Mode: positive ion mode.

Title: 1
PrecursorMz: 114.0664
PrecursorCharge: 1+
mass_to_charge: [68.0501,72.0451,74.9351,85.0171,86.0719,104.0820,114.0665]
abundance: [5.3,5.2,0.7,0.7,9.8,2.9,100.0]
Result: [M+H]+ of C4H7N3O; best candidate, uncertain: Creatinine, CN1CC(=O)NC1=N. Likely class: Carboxylic acids and derivatives. Retention time: 4.4 min. Energy setting: 35.
Chance of each structure: 0.59 Creatinine, CN1CC(=O)NC1=N as [M+H]+; 0.05 Creatine, CN(CC(=O)O)C(=N)N as [M+H-H2O]+; 0.36 other
Peaks: m/z 72.0451 C3H6NO+; m/z 86.0719 C3H8N3+; m/z 114.0665 C4H8N3O+ precursor

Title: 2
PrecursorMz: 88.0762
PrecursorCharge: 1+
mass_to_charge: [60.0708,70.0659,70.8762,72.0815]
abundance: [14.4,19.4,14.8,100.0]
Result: C4H10NO+; most likely C4H9NO as [M+H]+. No structure assigned. Retention time: 4.3 min. Energy setting: 35.

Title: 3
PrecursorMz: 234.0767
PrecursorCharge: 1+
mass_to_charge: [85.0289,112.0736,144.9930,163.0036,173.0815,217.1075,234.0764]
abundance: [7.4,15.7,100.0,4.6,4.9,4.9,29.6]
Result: [M+Na]+ of C7H17NO4S; best candidate, uncertain: C[N+](C)(CCO)CCCS(=O)(=O)[O-]. Retention time: 4.4 min. Energy setting: 35.
Chance of each structure for C7H17NO4S [M+Na]+: 0.57 C[N+](C)(CCO)CCCS(=O)(=O)[O-]; 0.43 other
Peaks: m/z 85.0289 C4H5O2+; m/z 112.0736 C4H11NNaO+; m/z 144.9930 C3H6NaO3S+; m/z 163.0036 C3H8NaO4S+; m/z 234.0764 C7H17NNaO4S+ precursor

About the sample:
Organism or sample type: Mus musculus
MS platform: Thermo Q Exactive Orbitrap
Sample metadata: material: fetal brain; genotype: wild type dam; time: embryonic day 10; health: normal pregnancy (euglycemic); treatment: 13C-glucose infusion of dam for 3 hours
Project: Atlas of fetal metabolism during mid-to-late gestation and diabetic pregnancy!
